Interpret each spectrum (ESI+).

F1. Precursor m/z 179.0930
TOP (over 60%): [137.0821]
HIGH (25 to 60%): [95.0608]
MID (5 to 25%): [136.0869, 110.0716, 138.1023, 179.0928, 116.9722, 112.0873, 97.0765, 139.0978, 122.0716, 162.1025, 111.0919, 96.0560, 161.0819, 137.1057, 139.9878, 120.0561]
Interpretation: Ion C8H11N4O+, likely [M+H]+ of C8H10N4O; structure open. Estimated probability 0.83. Eluted at 7.1 min.
Assigned peaks: m/z 95.0608 C5H7N2+ (C3H4N2O lost) | m/z 96.0560 C4H6N3+ (C4H5NO lost) | m/z 97.0765 C5H9N2+ (C3H2N2O lost) | m/z 110.0716 C5H8N3+ (C3H3NO lost) | m/z 111.0919 C6H11N2+ (C2N2O lost) | m/z 112.0873 C5H10N3+ (C3HNO lost) | m/z 120.0561 C6H6N3+ (C2H5NO lost) | m/z 122.0716 C6H8N3+ (C2H3NO lost) | m/z 136.0869 C7H10N3+ (HNCO lost) | m/z 137.0821 C6H9N4+ (C2H2O lost) | m/z 161.0819 C8H9N4+ (H2O lost) | m/z 179.0928 C8H11N4O+ precursor

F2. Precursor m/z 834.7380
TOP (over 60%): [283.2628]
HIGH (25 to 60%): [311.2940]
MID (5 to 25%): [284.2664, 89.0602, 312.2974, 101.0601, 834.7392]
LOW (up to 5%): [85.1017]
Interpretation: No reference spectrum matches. No formula scored well. Small ions: 101.0601 C5H9O2+, 89.0602 C4H9O2+. Eluted at 7.1 min.

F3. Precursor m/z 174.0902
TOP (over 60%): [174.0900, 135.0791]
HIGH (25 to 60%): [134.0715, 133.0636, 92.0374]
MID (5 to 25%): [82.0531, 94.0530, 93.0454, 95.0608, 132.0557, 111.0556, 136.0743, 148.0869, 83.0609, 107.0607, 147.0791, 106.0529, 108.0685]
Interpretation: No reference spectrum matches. No formula scored well. Small ions: 134.0715 C7H8N3+, 132.0557 C7H6N3+, 107.0607 C6H7N2+. Eluted at 7.1 min.

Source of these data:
Species named by the depositors: Homo sapiens
Instrument: Q Exactive
Preparation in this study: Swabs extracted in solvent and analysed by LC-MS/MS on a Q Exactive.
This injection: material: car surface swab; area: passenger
Project: MS Group 3 through 3
Repository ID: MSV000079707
